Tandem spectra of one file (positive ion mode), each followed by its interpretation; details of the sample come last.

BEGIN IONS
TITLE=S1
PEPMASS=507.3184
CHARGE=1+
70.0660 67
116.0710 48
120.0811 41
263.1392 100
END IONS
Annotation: Fragments with one fitting formula: 120.0811 C8H10N+, 116.0710 C5H10NO2+. Often a marker: 120.0811 (phenylalanine immonium); isomers are possible. Retention time: 1.3 min.

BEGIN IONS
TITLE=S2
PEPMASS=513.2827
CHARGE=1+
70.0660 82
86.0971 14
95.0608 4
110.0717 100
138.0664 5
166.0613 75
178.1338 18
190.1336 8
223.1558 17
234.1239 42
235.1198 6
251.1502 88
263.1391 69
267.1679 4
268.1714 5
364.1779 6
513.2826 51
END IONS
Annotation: Tentatively Angiotensin I/II (5-8), CCC(C)C(N)C(=O)NC(Cc1cnc[nH]1)C(=O)N1CCCC1C(=O)NC(Cc1ccccc1)C(=O)O or a related isomer (C26H36N6O5, [M+H]+). Likely class: Polypeptides. Confidence 0.54. Retention time: 1.3 min.
Peaks: 513.2826: precursor; 364.1779: C20H22N5O2+; 263.1391: C14H19N2O3+; 251.1502: C12H19N4O2+; 235.1198: C11H15N4O2+; 234.1239: C12H16N3O2+; 223.1558: C11H19N4O+; 190.1336: C11H16N3+; 178.1338: C10H16N3+; 166.0613: C7H8N3O2+; 138.0664: C6H8N3O+; 110.0717: C5H8N3+; 95.0608: C5H7N2+; 86.0971: C5H12N+; 70.0660: C4H8N+
Candidates for C26H36N6O5 [M+H]+, with the chance of each: Angiotensin I/II (5-8), CCC(C)C(N)C(=O)NC(Cc1cnc[nH]1)C(=O)N1CCCC1C(=O)NC(Cc1ccccc1)C(=O)O, p=54%; CC(C)CC(N)C(=O)NC(Cc1cnc[nH]1)C(=O)N1CCCC1C(=O)NC(Cc1ccccc1)C(=O)O (in silico), p=5%; other, p=41%

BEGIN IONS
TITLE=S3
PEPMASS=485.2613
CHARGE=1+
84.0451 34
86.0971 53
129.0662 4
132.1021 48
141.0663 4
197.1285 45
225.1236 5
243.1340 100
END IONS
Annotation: Ion formula probably C22H37N4O8+. Likely class: Carboxylic acids and derivatives. Confidence 0.90. Retention time: 1.4 min.
Peaks: 243.1340: C11H19N2O4+; 225.1236: C11H17N2O3+; 197.1285: C10H17N2O2+; 141.0663: C6H9N2O2+; 132.1021: C6H14NO2+; 129.0662: C5H9N2O2+; 86.0971: C5H12N+; 84.0451: C4H6NO+

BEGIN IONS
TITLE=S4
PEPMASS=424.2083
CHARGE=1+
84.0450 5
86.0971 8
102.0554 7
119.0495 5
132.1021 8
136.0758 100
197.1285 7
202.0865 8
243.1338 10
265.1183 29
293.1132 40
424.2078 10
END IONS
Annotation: Tentatively Tyr-Glu-Ile, CCC(C)C(NC(=O)C(CCC(=O)O)NC(=O)C(N)Cc1ccc(O)cc1)C(=O)O or a related isomer (C20H29N3O7, [M+H]+). Confidence 0.52. Retention time: 1.4 min.
Peaks: 424.2078: precursor; 293.1132: C14H17N2O5+; 265.1183: C13H17N2O4+; 243.1338: C11H19N2O4+; 202.0865: C12H12NO2+; 197.1285: C10H17N2O2+; 136.0758: C8H10NO+; 132.1021: C6H14NO2+; 119.0495: C8H7O+; 102.0554: C4H8NO2+; 86.0971: C5H12N+; 84.0450: C4H6NO+
Candidates for C20H29N3O7 [M+H]+, with the chance of each: Tyr-Glu-Ile, CCC(C)C(NC(=O)C(CCC(=O)O)NC(=O)C(N)Cc1ccc(O)cc1)C(=O)O, p=6%; Tyr-Glu-Leu, CC(C)CC(NC(=O)C(CCC(=O)O)NC(=O)C(N)Cc1ccc(O)cc1)C(=O)O, p=5%; other, p=89%

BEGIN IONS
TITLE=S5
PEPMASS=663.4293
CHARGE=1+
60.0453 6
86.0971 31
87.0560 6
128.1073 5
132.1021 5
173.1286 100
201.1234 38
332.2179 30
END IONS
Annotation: Ion formula probably C30H59N6O10+. Confidence 0.63. Retention time: 1.4 min.
Peaks: 332.2179: C15H30N3O5+; 201.1234: C9H17N2O3+; 173.1286: C8H17N2O2+; 132.1021: C6H14NO2+; 128.1073: C7H14NO+; 87.0560: C3H7N2O+; 86.0971: C5H12N+; 60.0453: C2H6NO+
Candidates for C15H29N3O5 [2M+H]+, with the chance of each: Thr-Val-Leu, CC(C)CC(NC(=O)C(NC(=O)C(N)C(C)O)C(C)C)C(=O)O, p=12%; other, p=88%

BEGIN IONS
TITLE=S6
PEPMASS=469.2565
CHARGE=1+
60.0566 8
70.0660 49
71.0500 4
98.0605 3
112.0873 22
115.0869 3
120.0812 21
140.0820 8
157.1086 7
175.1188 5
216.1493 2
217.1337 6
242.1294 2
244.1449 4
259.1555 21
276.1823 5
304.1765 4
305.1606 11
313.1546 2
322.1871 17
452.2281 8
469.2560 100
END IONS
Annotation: Likely Arg-Phe-Phe, NC(N)=NCCCC(N)C(=O)NC(Cc1ccccc1)C(=O)NC(Cc1ccccc1)C(=O)O or a close isomer (C24H32N6O4, [M+H]+). Likely class: Polypeptides. Confidence 0.71. Retention time: 1.5 min.
Peaks: 469.2560: precursor; 322.1871: C15H24N5O3+; 313.1546: C18H21N2O3+; 305.1606: C15H21N4O3+; 304.1765: C15H22N5O2+; 276.1823: C14H22N5O+; 259.1555: C14H19N4O+; 244.1449: C14H18N3O+; 242.1294: C14H16N3O+; 217.1337: C13H17N2O+; 216.1493: C13H18N3+; 175.1188: C6H15N4O2+; 157.1086: C6H13N4O+; 140.0820: C6H10N3O+; 120.0812: C8H10N+; 115.0869: C5H11N2O+; 112.0873: C5H10N3+; 98.0605: C5H8NO+; 71.0500: C4H7O+; 70.0660: C4H8N+
Candidates for C24H32N6O4 [M+H]+, with the chance of each: Arg-Phe-Phe, NC(N)=NCCCC(N)C(=O)NC(Cc1ccccc1)C(=O)NC(Cc1ccccc1)C(=O)O, p=71%; other, p=29%

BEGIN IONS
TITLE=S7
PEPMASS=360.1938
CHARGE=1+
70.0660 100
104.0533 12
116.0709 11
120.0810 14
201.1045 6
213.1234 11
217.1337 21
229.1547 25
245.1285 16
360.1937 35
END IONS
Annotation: Ion C16H30N3O4S+, likely [M+H]+ of C16H29N3O4S; structure open. Confidence 0.76. Retention time: 1.5 min.
Peaks: 360.1937: precursor; 245.1285: C14H17N2O2+; 229.1547: C11H21N2O3+; 217.1337: C13H17N2O+; 213.1234: C10H17N2O3+; 120.0810: C8H10N+; 116.0709: C5H10NO2+; 104.0533: C4H10NS+; 70.0660: C4H8N+
Candidates for C16H29N3O4S [M+H]+, with the chance of each: Met-Pro-Ile, CCC(C)C(NC(=O)C1CCCN1C(=O)C(N)CCSC)C(=O)O, p=19%; Met-Pro-Leu, CSCCC(N)C(=O)N1CCCC1C(=O)NC(CC(C)C)C(=O)O, p=8%; Met-Ile-Pro, CCC(C)C(NC(=O)C(N)CCSC)C(=O)N1CCCC1C(=O)O, p=7%; Met-Leu-Pro, CSCCC(N)C(=O)NC(CC(C)C)C(=O)N1CCCC1C(=O)O, p=3%; other, p=63%

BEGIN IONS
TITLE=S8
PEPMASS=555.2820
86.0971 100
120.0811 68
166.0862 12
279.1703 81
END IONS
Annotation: Ion formula probably C29H39N4O7+. Confidence 0.52. Retention time: 1.5 min.
Peaks: 279.1703: C15H23N2O3+; 166.0862: C9H12NO2+; 120.0811: C8H10N+; 86.0971: C5H12N+

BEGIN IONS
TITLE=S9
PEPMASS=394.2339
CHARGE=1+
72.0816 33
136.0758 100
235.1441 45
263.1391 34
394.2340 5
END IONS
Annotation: Tentatively Tyr-Val-Leu, CC(C)CC(NC(=O)C(NC(=O)C(N)Cc1ccc(O)cc1)C(C)C)C(=O)O or a related isomer (C20H31N3O5, [M+H]+). Confidence 0.52. Retention time: 1.6 min.
Peaks: 394.2340: precursor; 263.1391: C14H19N2O3+; 235.1441: C13H19N2O2+; 136.0758: C8H10NO+; 72.0816: C4H10N+
Candidates for C20H31N3O5 [M+H]+, with the chance of each: Tyr-Val-Leu, CC(C)CC(NC(=O)C(NC(=O)C(N)Cc1ccc(O)cc1)C(C)C)C(=O)O, p=25%; Tyr-Val-Ile, CCC(C)C(NC(=O)C(NC(=O)C(N)Cc1ccc(O)cc1)C(C)C)C(=O)O, p=7%; other, p=68%

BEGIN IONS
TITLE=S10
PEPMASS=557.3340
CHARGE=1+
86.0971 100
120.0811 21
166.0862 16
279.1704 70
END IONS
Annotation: Tentatively H-Leu-Phe-OH, CC(C)CC(N)C(=O)NC(Cc1ccccc1)C(=O)O or a related isomer (C15H22N2O3, [2M+H]+). Likely class: Carboxylic acids and derivatives. This ion alone may not settle the call. Confidence 0.62. Retention time: 1.6 min.
Peaks: 279.1704: C15H23N2O3+; 166.0862: C9H12NO2+; 120.0811: C8H10N+; 86.0971: C5H12N+

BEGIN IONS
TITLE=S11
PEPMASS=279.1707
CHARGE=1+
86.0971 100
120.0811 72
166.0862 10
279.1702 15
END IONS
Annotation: Tentatively H-Leu-Phe-OH, CC(C)CC(N)C(=O)NC(Cc1ccccc1)C(=O)O or a related isomer (C15H22N2O3, [M+H]+). Likely class: Carboxylic acids and derivatives. Confidence 0.53. Retention time: 1.6 min.
Peaks: 279.1702: precursor; 166.0862: C9H12NO2+; 120.0811: C8H10N+; 86.0971: C5H12N+
Candidates for C15H22N2O3 [M+H]+, with the chance of each: H-Leu-Phe-OH, CC(C)CC(N)C(=O)NC(Cc1ccccc1)C(=O)O, p=53%; H-Ile-Phe, CCC(C)C(N)C(=O)NC(Cc1ccccc1)C(=O)O, p=6%; other, p=41%

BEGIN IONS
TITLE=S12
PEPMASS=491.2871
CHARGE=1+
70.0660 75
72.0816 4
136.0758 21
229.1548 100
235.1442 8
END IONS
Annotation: Ion formula probably C25H39N4O6+. Confidence 0.89. Retention time: 1.6 min.
Peaks: 235.1442: C13H19N2O2+; 229.1548: C11H21N2O3+; 136.0758: C8H10NO+; 72.0816: C4H10N+; 70.0660: C4H8N+

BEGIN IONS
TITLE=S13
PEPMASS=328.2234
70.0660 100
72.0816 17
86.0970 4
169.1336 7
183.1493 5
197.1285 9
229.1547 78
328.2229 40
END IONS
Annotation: Tentatively Diprotin B, CC(C)CC(NC(=O)C1CCCN1C(=O)C(N)C(C)C)C(=O)O or a related isomer (C16H29N3O4, [M+H]+). Likely class: Carboxylic acids and derivatives. Confidence 0.52. Retention time: 1.6 min.
Peaks: 328.2229: precursor; 229.1547: C11H21N2O3+; 197.1285: C10H17N2O2+; 183.1493: C10H19N2O+; 169.1336: C9H17N2O+; 86.0970: C5H12N+; 72.0816: C4H10N+; 70.0660: C4H8N+
Candidates for C16H29N3O4 [M+H]+, with the chance of each: Diprotin B, CC(C)CC(NC(=O)C1CCCN1C(=O)C(N)C(C)C)C(=O)O, p=30%; CCC(C)C(NC(=O)C1CCCN1C(=O)C(N)C(C)C)C(=O)O, p=11%; other, p=59%

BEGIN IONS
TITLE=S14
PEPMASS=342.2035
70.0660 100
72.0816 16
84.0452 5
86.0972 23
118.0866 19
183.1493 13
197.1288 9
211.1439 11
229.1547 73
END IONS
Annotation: Ion C16H28N3O5+, likely [M+H]+ of C16H27N3O5; structure open. Confidence 0.89. Retention time: 1.6 min.
Peaks: 229.1547: C11H21N2O3+; 211.1439: C11H19N2O2+; 197.1288: C10H17N2O2+; 183.1493: C10H19N2O+; 118.0866: C5H12NO2+; 86.0972: C5H12N+; 84.0452: C4H6NO+; 72.0816: C4H10N+; 70.0660: C4H8N+

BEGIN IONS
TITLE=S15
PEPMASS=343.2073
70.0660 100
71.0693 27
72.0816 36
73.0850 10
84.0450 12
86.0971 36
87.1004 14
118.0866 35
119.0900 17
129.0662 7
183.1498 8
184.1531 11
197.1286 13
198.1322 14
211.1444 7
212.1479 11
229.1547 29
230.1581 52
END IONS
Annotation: Fragments with one fitting formula: 129.0662 C5H9N2O2+, 118.0866 C5H12NO2+, 84.0450 C4H6NO+. Retention time: 1.6 min.

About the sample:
Instrument: Q Exactive Focus
Study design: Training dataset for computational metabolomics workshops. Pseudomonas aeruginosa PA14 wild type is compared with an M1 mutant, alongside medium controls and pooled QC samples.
Preparation in this study: UHPLC-HRMS on a Q Exactive Focus in positive ionisation mode.
Run details: run type: medium control; method: UHPLC-HRMS Q Exactive Focus positive mode
Dataset: PA M1 PA14 dataset workshop material
